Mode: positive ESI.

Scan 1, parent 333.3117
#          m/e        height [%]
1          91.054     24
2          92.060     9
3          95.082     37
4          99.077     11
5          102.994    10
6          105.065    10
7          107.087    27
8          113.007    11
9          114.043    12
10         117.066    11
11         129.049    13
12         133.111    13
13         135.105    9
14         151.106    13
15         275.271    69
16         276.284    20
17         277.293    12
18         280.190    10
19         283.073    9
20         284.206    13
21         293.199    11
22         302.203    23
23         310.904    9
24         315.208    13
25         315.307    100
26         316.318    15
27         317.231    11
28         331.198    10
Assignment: By mass alone: 151.106 C5H15N2O3+, 105.065 C3H9N2O2+, 91.054 C7H7+. Possible markers: 91.054 (benzyl or tropylium). It comes off at 28.6 min.

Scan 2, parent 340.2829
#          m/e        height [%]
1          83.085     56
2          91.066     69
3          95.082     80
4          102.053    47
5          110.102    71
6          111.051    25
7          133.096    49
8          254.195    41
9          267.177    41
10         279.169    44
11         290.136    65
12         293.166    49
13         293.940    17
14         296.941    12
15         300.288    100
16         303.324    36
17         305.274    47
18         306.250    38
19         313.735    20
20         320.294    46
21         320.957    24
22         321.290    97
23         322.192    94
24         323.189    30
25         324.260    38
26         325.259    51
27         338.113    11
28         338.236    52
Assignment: Tentative composition C20H38NO3+. It comes off at 28.8 min.

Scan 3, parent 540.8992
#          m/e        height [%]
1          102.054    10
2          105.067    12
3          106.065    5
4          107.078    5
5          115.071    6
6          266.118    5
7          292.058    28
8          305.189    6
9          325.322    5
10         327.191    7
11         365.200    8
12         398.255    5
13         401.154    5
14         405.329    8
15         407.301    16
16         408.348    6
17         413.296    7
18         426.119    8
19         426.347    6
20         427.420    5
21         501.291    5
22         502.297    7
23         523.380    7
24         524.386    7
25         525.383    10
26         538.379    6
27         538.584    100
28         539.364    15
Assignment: By mass alone: 106.065 C7H8N+, 102.054 C4H8NO2+. It comes off at 29.0 min.

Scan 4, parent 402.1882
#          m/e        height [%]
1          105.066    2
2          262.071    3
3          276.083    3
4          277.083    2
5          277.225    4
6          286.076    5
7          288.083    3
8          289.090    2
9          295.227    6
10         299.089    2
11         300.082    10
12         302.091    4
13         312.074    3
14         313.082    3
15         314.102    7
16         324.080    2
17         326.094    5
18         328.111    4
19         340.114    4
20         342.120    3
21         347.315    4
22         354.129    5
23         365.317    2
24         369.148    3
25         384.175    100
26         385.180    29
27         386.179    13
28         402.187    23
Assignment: Neutral losses: H2O to 384.175. Tentative formulas, best first: C17H28N3O8+ (score 0.13, explains 55%). It comes off at 29.1 min.

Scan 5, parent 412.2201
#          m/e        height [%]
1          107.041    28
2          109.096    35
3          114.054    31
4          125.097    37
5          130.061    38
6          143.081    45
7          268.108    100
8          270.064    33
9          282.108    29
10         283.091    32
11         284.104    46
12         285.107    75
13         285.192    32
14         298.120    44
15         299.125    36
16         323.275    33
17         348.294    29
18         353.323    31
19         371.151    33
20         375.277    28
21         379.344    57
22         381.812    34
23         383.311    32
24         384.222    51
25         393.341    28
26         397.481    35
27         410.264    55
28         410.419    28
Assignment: Neutral losses: CO to 384.222. By mass alone: 143.081 C6H11N2O2+, 114.054 C5H8NO2+. It comes off at 29.1 min.

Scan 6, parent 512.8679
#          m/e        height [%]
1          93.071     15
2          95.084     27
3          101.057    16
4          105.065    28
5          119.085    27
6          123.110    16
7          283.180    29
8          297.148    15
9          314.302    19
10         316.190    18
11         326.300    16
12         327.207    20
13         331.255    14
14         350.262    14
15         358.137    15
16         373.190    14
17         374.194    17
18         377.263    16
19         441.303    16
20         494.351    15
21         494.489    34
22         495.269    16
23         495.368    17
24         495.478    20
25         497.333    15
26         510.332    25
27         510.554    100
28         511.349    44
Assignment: By mass alone: 119.085 C9H11+, 105.065 C3H9N2O2+. It comes off at 29.3 min.

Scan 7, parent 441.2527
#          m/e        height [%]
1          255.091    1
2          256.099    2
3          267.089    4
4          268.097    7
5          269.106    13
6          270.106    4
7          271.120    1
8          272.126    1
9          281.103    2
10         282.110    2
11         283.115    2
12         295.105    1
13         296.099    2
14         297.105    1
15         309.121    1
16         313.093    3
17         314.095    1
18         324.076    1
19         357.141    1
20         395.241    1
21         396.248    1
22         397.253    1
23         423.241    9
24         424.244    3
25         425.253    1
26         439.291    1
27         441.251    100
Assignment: C29H33N2O2+; most likely C29H32N2O2 as [M+H]+. No structure assigned. Likely class: Quinolines and derivatives. Confidence 0.81. It comes off at 29.4 min.
Peak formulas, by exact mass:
255.091 C18H11N2+
256.099 C18H12N2+•
267.089 C19H11N2+
268.097 C19H12N2+•
269.106 C19H13N2+
271.120 C19H15N2+
423.241 C29H31N2O+ loss of H2O
441.251 C29H33N2O2+ precursor
Ranked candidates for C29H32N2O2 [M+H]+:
10-[4-(acridin-9-ylamino)phenyl]decanoic acid, O=C(O)CCCCCCCCCc1ccc(Nc2c3ccccc3nc3ccccc23)cc1: 41%
N#Cc1cccc(OCCCCN2CCC(C(O)(c3ccccc3)c3ccccc3)CC2)c1 (in silico): 3%
other: 56%

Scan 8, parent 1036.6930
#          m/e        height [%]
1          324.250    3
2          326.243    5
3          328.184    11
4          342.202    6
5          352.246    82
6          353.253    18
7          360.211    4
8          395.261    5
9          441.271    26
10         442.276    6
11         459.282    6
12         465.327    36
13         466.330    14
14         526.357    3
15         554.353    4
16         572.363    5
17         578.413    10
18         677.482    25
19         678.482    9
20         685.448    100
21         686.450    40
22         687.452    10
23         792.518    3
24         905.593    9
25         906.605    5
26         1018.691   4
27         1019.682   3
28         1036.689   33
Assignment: C53H94N7O13+; most likely C53H93N7O13 as [M+H]+. No structure assigned. Likely class: Peptidomimetics. Confidence 0.89. It comes off at 29.4 min.
Peak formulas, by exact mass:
326.243 C17H32N3O3+
328.184 C15H26N3O5+
1036.689 C53H94N7O13+ precursor
Ranked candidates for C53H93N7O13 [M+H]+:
Surfactin C, CC(C)CCCCCCCCCC1CC(O)=NC(CCC(=O)O)C(O)=NC(CC(C)C)C(O)=NC(CC(C)C)C(O)=NC(C(C)C)C(O)=NC(CC(=O)O)C(O)=NC(CC(C)C)C(O)=NC(CC(C)C)C(=O)O1: 12%
CC(C)CCCCCCCCCCC1OC(=O)C(CC(C)C)NC(=O)C(CC(C)C)NC(=O)C(CC(=O)O)NC(=O)C(C(C)C)NC(=O)C(CC(C)C)NC(=O)C(CC(C)C)NC(=O)C(CCC(=O)O)NC1=O: 7%
CCC(C)CCCCCCCCC1CC(O)=NC(CCC(=O)O)C(O)=NC(CC(C)C)C(O)=NC(CC(C)C)C(O)=NC(C(C)C)C(O)=NC(CC(=O)O)C(O)=NC(CC(C)C)C(O)=NC(CC(C)C)C(=O)O1: 6%
other: 75%

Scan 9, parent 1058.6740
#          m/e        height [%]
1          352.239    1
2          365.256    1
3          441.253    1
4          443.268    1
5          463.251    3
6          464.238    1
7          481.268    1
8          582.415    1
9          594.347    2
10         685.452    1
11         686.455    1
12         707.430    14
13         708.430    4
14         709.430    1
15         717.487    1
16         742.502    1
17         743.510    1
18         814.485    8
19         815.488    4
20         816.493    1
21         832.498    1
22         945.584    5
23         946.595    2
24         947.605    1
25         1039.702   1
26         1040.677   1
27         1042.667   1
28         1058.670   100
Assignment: C53H93N7NaO13+; most likely C53H93N7O13 as [M+Na]+. No structure assigned. Likely class: Peptidomimetics. Confidence 0.86. It comes off at 29.4 min.

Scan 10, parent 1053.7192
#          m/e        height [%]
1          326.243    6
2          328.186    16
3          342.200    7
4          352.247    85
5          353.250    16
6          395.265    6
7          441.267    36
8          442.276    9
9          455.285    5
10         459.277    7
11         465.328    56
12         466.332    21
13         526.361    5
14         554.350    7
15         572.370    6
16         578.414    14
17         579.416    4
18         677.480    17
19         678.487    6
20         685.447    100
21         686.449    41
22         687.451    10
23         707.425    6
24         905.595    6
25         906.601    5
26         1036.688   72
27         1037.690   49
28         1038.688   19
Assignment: [M+NH4]+ of C53H93N7O13; a weak lead is CCC(C)CCCCCCCCC1CC(=O)NC(CCC(=O)O)C(=O)NC(CC(C)C)C(=O)NC(CC(C)C)C(=O)NC(C(C)C)C(=O)NC(CC(=O)O)C(=O)NC(CC(C)C)C(=O)NC(C(C)CC)C(=O)O1 or something close to it. Likely class: Peptidomimetics. Confidence 0.53. It comes off at 29.5 min.
Peak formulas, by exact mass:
326.243 C17H32N3O3+
1036.688 C53H94N7O13+ loss of NH3
1037.690 C53H95N7O13+•
1038.688 C52H94N8O13+•
Ranked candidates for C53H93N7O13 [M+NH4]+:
Surfactin C, CC(C)CCCCCCCCCC1CC(O)=NC(CCC(=O)O)C(O)=NC(CC(C)C)C(O)=NC(CC(C)C)C(O)=NC(C(C)C)C(O)=NC(CC(=O)O)C(O)=NC(CC(C)C)C(O)=NC(CC(C)C)C(=O)O1: 16%
CCCCCCCCCCCCC1CC(=O)NC(CCC(=O)O)C(=O)NC(CC(C)C)C(=O)NC(CC(C)C)C(=O)NC(C(C)C)C(=O)NC(CC(=O)O)C(=O)NC(CC(C)C)C(=O)NC(CC(C)C)C(=O)O1: 7%
Esperin, CCCCCCCCCCCCC1CC(=O)NC(CCC(=O)O)C(=O)NC(CC(C)C)C(=O)NC(CC(C)C)C(=O)NC(C(C)C)C(=O)NC(C(=O)NC(CC(C)C)C(=O)NC(CC(C)C)C(=O)O)CC(=O)O1: 6%
CCC(C)CCCCCCCCC1CC(=O)NC(CCC(=O)O)C(=O)NC(CC(C)C)C(=O)NC(CC(C)C)C(=O)NC(C(C)C)C(=O)NC(CC(=O)O)C(=O)NC(CC(C)C)C(=O)NC(C(C)CC)C(=O)O1: 5%
CCC(C)CCCCCCCC1CC(=O)NC(CCC(=O)OC)C(=O)NC(CC(C)C)C(=O)NC(CC(C)C)C(=O)NC(C(C)C)C(=O)NC(CC(=O)O)C(=O)NC(CC(C)C)C(=O)NC(CC(C)C)C(=O)O1: 4%
other: 62%

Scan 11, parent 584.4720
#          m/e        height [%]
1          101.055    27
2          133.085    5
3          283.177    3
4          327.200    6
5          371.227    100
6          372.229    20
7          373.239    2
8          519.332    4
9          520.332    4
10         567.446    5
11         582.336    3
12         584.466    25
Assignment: Tentative composition C30H66NO9+. The call may need more than this one scan. Confidence 0.59. It comes off at 30.0 min.
Peak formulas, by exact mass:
133.085 C6H13O3+
327.200 C14H31O8+
371.227 C16H35O9+
567.446 C30H63O9+ loss of NH3
584.466 C30H66NO9+ precursor
Ranked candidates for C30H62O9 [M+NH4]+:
CCCCCCCCCCCCCCOCCOCCOCCOCCOCCOCCOCCOCCO: 37%
other: 63%

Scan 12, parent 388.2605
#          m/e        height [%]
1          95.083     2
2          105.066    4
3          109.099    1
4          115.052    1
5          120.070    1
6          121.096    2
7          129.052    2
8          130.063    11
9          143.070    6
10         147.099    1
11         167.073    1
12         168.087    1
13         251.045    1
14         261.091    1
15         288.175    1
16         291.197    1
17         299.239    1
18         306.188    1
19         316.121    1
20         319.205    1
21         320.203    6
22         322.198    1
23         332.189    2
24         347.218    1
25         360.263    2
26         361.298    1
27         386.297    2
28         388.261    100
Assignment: Neutral losses: CO to 360.263. By mass alone: 143.070 C7H11O3+, 121.096 C4H13N2O2+. It comes off at 30.1 min.

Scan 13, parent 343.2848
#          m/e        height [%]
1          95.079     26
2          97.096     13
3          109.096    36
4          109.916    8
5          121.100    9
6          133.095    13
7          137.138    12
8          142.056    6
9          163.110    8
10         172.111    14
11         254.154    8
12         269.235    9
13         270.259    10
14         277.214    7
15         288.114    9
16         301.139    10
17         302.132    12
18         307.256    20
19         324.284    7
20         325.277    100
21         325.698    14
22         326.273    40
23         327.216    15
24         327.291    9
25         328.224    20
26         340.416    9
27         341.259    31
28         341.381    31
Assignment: Tentative composition C20H39O4+. Some main peaks are unassigned, so the spectrum may be mixed. It comes off at 30.1 min.

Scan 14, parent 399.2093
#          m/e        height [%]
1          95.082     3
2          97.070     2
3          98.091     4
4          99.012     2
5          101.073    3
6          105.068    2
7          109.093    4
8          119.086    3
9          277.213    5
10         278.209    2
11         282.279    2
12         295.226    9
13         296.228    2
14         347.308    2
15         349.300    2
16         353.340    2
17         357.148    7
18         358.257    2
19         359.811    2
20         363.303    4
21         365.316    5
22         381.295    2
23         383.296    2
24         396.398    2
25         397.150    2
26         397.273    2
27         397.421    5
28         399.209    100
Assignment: Tentatively Zanoterone, C#CC1(O)CCC2C3CCC4Cc5nn(S(C)(=O)=O)cc5CC4(C)C3CCC21C (C23H32N2O3S, [M+H-H2O]+). It comes off at 30.2 min.

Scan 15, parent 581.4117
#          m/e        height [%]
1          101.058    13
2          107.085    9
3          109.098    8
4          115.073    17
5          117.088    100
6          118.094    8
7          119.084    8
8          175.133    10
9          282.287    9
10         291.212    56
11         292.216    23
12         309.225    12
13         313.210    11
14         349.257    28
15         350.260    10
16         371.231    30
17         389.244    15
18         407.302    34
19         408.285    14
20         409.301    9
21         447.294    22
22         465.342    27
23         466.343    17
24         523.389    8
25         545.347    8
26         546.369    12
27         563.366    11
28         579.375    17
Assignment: Possibly a dimer of the ion at 291.212. Neutral losses: H2O + NH3 to 546.369. By mass alone: 119.084 C9H11+, 107.085 C8H11+. It comes off at 30.2 min.

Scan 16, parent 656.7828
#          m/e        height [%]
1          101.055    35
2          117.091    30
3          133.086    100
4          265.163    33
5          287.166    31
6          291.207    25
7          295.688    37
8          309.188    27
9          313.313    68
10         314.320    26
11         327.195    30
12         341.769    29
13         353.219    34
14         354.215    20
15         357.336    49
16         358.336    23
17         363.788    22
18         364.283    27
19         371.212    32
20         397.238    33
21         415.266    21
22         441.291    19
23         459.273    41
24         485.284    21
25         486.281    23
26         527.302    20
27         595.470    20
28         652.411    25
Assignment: By mass alone: 133.086 C6H13O3+, 117.091 C6H13O2+. Possible markers: 133.086 (polyethylene glycol unit). It comes off at 30.4 min.

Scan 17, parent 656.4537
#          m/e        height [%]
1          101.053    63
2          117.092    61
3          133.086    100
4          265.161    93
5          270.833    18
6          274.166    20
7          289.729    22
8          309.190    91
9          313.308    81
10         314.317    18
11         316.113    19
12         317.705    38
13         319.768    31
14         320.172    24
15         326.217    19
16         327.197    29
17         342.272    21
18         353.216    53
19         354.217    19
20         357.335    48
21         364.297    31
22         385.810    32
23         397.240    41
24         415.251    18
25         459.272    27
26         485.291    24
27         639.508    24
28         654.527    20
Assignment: By mass alone: 133.086 C6H13O3+, 117.092 C6H13O2+. Possible markers: 133.086 (polyethylene glycol unit). It comes off at 30.4 min.

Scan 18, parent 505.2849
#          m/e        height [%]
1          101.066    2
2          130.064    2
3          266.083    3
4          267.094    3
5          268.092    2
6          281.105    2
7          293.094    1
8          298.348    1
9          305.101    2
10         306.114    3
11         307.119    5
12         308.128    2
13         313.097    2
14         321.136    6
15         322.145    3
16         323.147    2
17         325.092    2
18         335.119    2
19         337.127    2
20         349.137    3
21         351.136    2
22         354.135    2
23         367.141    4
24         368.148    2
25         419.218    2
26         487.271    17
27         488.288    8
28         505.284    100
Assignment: Neutral losses: H2O to 487.271. By mass alone: 130.064 C9H8N+. It comes off at 30.4 min.

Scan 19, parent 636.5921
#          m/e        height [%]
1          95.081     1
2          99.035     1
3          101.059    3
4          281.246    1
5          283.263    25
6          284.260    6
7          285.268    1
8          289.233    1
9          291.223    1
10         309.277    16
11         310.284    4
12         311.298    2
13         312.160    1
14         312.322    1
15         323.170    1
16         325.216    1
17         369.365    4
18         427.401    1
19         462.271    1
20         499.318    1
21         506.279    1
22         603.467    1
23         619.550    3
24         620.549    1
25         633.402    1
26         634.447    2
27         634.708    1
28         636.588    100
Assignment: C40H78NO4+; most likely C40H78NO4 as [M]+. No structure assigned. Likely class: Fatty Acyls. Confidence 0.82. It comes off at 30.5 min.
Peak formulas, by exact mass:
101.059 C5H9O2+
283.263 C18H35O2+
309.277 C20H37O2+
636.588 C40H78NO4+ precursor
Ranked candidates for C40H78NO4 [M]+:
CCCCCCCCC=CCCCCCCCC(=O)OCC[N+](C)(C)CCOC(=O)CCCCCCCCCCCCCCC (in silico): 21%
other: 79%

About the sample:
Organism or sample type: Streptomyces
MS platform: micrOTOF-Q II
Study design: Marine bacteria isolates were grown in A1 liquid medium and extracted with ethyl acetate for molecular networking. Isolates are annotated with insecticidal and cytotoxic activity and origin.
Medium: A1 liquid medium
Setting: deep sea
Material: bacterial culture extract
Extract: ethyl acetate
Insecticidal activity class: C
Method: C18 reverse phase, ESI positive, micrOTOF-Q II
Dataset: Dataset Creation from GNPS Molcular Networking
